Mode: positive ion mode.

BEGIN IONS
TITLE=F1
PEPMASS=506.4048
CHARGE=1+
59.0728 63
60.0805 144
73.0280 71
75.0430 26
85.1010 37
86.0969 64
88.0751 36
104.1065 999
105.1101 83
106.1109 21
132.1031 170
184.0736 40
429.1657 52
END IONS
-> By mass alone: 104.1065 C5H14NO+, 86.0969 C5H12N+, 73.0280 C3H5O2+, 60.0805 C3H10N+. Commonly read as 104.1065 (choline), though other structures fit. Tentative formulas, best first: C27H56NO7+ (score 0.69, explains 63%). Retention 141 s.

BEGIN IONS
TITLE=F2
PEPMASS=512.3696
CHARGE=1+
73.0636 65
98.9859 46
100.1126 94 C6H14N+
104.1069 999 C5H14NO+
113.0590 160 C6H9O2+
181.0248 65
184.0727 96 C5H15NO4P+
426.4502 39
439.7748 93
473.2021 74
512.3725 442 precursor
END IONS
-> Tentatively 1-O-(2-methoxyhexadecyl)-glycerol-3-phosphocholine, CCCCCCCCCCCCCCC(COCC(O)COP(=O)([O-])OCC[N+](C)(C)C)OC or a related isomer (C25H54NO7P, [M+H]+). Class: Glycerophospholipids. Confidence 0.51. Retention 137 s.
Possible structures for C25H54NO7P [M+H]+ (probability): 1-O-(2-methoxyhexadecyl)-glycerol-3-phosphocholine, CCCCCCCCCCCCCCC(COCC(O)COP(=O)([O-])OCC[N+](C)(C)C)OC (0.43); something else (0.57)

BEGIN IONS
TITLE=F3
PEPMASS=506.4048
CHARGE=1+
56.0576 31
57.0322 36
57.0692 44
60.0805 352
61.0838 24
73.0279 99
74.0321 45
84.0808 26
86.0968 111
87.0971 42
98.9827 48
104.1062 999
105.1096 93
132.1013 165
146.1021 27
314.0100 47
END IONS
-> Tentative formulas, best first: C27H56NO7+ (score 0.68, explains 61%). If C27H56NO7+: peaks explained: 73.0279 C3H5O2+, 57.0692 C4H9+. Retention 141 s.

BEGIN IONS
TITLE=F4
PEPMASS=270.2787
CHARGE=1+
57.0704 56 C4H9+
58.0653 264 C3H8N+
62.0585 8
84.0794 90
84.9597 28
88.0752 82 C4H10NO+
102.0913 128 C5H12NO+
147.0795 13
151.8643 43
172.0870 53
190.1323 41
199.1128 85
201.1610 36
202.0827 19
212.2373 54 C14H30N+
225.1167 65
229.1438 28
233.0211 39
256.1779 53
256.1994 11
256.2665 19
270.2774 999 precursor
END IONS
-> Best ion formula, uncertain: C17H36NO+. Confidence 0.77. Retention 142 s.
Possible structures for C17H35NO [M+H]+ (probability): Capsi-amide, CC(=O)NCCCCCCCCCCCCC(C)C (0.11); something else (0.89)

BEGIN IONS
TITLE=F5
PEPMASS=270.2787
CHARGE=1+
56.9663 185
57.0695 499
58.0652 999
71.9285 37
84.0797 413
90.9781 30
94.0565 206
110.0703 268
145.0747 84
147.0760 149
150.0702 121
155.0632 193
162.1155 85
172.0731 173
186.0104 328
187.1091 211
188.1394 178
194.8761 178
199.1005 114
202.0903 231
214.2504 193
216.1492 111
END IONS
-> Best ion formula, uncertain: C17H36NO+. Much of the strong signal is not assigned to this ion. Retention 140 s.

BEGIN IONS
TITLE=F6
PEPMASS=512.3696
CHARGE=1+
55.0559 243
57.0687 140
86.0970 337 C5H12N+
89.0613 90
98.1064 36
104.1059 769
119.0840 101
124.9997 389 C2H6O4P+
126.1274 245 C8H16N+
145.0636 122
146.0473 73
181.0251 115 C5H10O5P+
184.0726 999 C5H15NO4P+
284.2028 73
313.0698 58
346.1853 168
379.1867 44
END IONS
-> C25H55NO7P+; most likely C25H54NO7P as [M+H]+. No structure assigned. This scan alone may not settle the call. Confidence 0.81. Retention 137 s.
Possible structures for C25H54NO7P [M+H]+ (probability): 1-O-(2-methoxyhexadecyl)-glycerol-3-phosphocholine, CCCCCCCCCCCCCCC(COCC(O)COP(=O)([O-])OCC[N+](C)(C)C)OC (0.30); CCCCCCCCCCCCCCC(O)COCC(COP(=O)([O-])OCC[N+](C)(C)C)OC (0.22); CCCCCCCCCCCCCCCC(C)(O)OCC(O)COP(=O)([O-])OCC[N+](C)(C)C (0.09); something else (0.39)

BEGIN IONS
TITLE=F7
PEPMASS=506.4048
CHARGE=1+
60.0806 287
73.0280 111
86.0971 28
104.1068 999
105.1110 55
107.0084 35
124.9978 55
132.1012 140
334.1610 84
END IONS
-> By mass alone: 104.1068 C5H14NO+, 73.0280 C3H5O2+, 60.0806 C3H10N+. Commonly read as 104.1068 (choline), though other structures fit. Tentative formulas, best first: C27H56NO7+ (score 0.78, explains 69%). Retention 139 s.

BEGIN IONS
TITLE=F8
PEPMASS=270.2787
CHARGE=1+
57.0714 350
58.0654 999 C3H8N+
67.0526 124
72.0831 33
84.0805 307 C5H10N+
87.0685 325
95.0868 312
111.0883 127
120.8809 105
134.0395 36
159.0869 184
166.8528 43
168.0573 249
200.0600 151
END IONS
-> Best ion formula, uncertain: C17H36NO+. Confidence 0.66. Retention 136 s.

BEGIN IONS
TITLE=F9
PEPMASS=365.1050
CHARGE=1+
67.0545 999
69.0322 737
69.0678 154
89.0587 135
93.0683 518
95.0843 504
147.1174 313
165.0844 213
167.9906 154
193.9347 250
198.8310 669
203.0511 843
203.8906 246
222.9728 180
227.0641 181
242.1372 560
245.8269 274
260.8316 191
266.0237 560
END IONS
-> Best ion formula, uncertain: C12H22NaO11+. Retention 141 s.

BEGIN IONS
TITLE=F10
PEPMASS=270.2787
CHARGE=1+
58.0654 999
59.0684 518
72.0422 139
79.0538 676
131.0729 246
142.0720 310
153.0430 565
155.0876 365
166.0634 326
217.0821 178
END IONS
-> Composition C17H36NO+; not identified further. This scan alone may not settle the call. Much of the strong signal is not assigned to this ion. Retention 138 s.

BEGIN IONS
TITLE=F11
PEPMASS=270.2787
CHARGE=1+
55.0548 543 C4H7+
56.0573 403
58.0651 999 C3H8N+
108.0804 91
141.0680 184
END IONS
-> Best ion formula, uncertain: C17H36NO+. Confidence 0.59. Retention 137 s.

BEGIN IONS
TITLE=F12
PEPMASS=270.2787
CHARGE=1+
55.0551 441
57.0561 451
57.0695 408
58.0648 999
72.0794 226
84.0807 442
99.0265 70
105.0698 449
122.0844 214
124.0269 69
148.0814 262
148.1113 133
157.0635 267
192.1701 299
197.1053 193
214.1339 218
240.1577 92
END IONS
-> Best ion formula, uncertain: C17H36NO+. Retention 139 s.

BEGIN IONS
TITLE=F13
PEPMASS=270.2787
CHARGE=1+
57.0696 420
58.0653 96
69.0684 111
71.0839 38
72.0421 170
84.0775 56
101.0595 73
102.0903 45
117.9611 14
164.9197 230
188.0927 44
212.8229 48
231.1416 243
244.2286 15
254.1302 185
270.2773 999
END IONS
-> C17H36NO+; most likely C17H35NO as [M+H]+. No structure assigned. Retention 138 s.

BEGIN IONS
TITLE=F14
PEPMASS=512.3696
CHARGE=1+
57.0706 115 C4H9+
104.1065 999 C5H14NO+
147.1137 129
184.0722 75 C5H15NO4P+
217.1034 91
239.1451 20
397.1298 38
445.8304 56
455.0769 45
468.1335 78
483.1722 74
498.1801 26
512.3734 112 precursor
END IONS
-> C25H55NO7P+; most likely C25H54NO7P as [M+H]+. No structure assigned. This scan alone may not settle the call. Confidence 0.81. Retention 138 s.
Possible structures for C25H54NO7P [M+H]+ (probability): 1-O-(2-methoxyhexadecyl)-glycerol-3-phosphocholine, CCCCCCCCCCCCCCC(COCC(O)COP(=O)([O-])OCC[N+](C)(C)C)OC (0.20); CCCCCCCCCCCCCCCC(C)(O)OCC(O)COP(=O)([O-])OCC[N+](C)(C)C (0.03); something else (0.77)

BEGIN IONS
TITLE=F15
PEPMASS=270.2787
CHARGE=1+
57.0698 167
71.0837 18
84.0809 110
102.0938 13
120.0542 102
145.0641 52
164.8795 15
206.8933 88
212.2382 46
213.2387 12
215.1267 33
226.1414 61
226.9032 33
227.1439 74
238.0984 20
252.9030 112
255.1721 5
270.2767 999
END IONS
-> By mass alone: 84.0809 C5H10N+, 57.0698 C4H9+. Commonly read as 84.0809 (lysine or pipecolate immonium), though other structures fit. Retention 136 s.

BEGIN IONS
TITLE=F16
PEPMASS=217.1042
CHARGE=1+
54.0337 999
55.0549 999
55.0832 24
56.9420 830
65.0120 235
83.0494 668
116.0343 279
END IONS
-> By mass alone: 55.0549 C4H7+, 54.0337 C3H4N+. Retention 136 s.

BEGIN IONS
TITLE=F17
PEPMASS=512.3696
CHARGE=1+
55.0549 96 C4H7+
58.9592 134
60.0805 938 C3H10N+
86.0967 342 C5H12N+
98.9827 202
104.1059 999 C5H14NO+
105.1108 42
124.9969 370
166.0618 285 C5H13NO3P+
278.8156 135
330.1682 105 C12H29NO7P+
END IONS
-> C25H55NO7P+; most likely C25H54NO7P as [M+H]+. No structure assigned. Class: Glycerophospholipids. This scan alone may not settle the call. Confidence 0.81. Retention 137 s.
Possible structures for C25H54NO7P [M+H]+ (probability): 1-O-(2-methoxyhexadecyl)-glycerol-3-phosphocholine, CCCCCCCCCCCCCCC(COCC(O)COP(=O)([O-])OCC[N+](C)(C)C)OC (0.30); CCCCCCCCCCCCCCC(O)COCC(COP(=O)([O-])OCC[N+](C)(C)C)OC (0.22); CCCCCCCCCCCCCCCC(C)(O)OCC(O)COP(=O)([O-])OCC[N+](C)(C)C (0.09); something else (0.39)

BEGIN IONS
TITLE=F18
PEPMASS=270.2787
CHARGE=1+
58.0655 999 C3H8N+
69.0702 80 C5H9+
71.0839 171
84.0805 204 C5H10N+
178.8944 40
183.1116 39
188.9889 44
191.0723 125
196.0957 132
212.2362 170 C14H30N+
213.1357 87
214.0988 116
256.2609 122
270.2780 765 precursor
END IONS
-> Best ion formula, uncertain: C17H36NO+. Confidence 0.85. Retention 140 s.
Possible structures (probability): 1-(tetradec-1-enylamino)propan-1-ol, CCCCCCCCCCCCC=CNC(O)CC as [M+H]+ (0.08); dodecyl-dimethyl-(oxiran-2-ylmethyl)azanium, CCCCCCCCCCCC[N+](C)(C)CC1CO1 as [M]+ (0.05); something else (0.87)

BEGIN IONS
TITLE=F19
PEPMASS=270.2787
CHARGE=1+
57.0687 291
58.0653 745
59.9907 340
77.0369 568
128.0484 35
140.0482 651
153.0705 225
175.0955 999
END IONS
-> Composition C17H36NO+; not identified further. This scan alone may not settle the call. Much of the strong signal is not assigned to this ion. Retention 136 s.

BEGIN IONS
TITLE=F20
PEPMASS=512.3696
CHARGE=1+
60.0807 956 C3H10N+
86.0959 606 C5H12N+
98.9827 330
104.1058 999
114.0545 399 C5H8NO2+
124.9989 723 C2H6O4P+
197.1053 307 C10H15NO3+•
219.0745 229
335.7132 189
END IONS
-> C25H55NO7P+; most likely C25H54NO7P as [M+H]+. No structure assigned. Confidence 0.87. Retention 138 s.
Possible structures for C25H54NO7P [M+H]+ (probability): 1-O-(2-methoxyhexadecyl)-glycerol-3-phosphocholine, CCCCCCCCCCCCCCC(COCC(O)COP(=O)([O-])OCC[N+](C)(C)C)OC (0.30); something else (0.70)

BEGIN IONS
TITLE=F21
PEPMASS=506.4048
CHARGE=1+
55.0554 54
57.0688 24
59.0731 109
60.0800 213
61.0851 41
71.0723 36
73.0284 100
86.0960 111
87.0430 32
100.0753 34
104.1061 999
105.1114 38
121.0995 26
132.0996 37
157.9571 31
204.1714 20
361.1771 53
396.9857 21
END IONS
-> By mass alone: 104.1061 C5H14NO+, 86.0960 C5H12N+, 73.0284 C3H5O2+, 60.0800 C3H10N+. Commonly read as 104.1061 (choline), though other structures fit. Tentative formulas, best first: C27H56NO7+ (score 0.55, explains 58%). Retention 140 s.

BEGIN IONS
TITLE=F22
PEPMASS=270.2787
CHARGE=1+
56.0497 424 C3H6N+
57.0706 202 C4H9+
58.0655 999 C3H8N+
84.0814 183 C5H10N+
112.9204 182
129.0422 213
145.0627 216
155.0909 227
178.0787 131
END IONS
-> Best ion formula, uncertain: C17H36NO+. Confidence 0.81. Retention 140 s.

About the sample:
Sample origin: Tunicata
MS platform: 6545 Q-TOF LC/MS
Preparation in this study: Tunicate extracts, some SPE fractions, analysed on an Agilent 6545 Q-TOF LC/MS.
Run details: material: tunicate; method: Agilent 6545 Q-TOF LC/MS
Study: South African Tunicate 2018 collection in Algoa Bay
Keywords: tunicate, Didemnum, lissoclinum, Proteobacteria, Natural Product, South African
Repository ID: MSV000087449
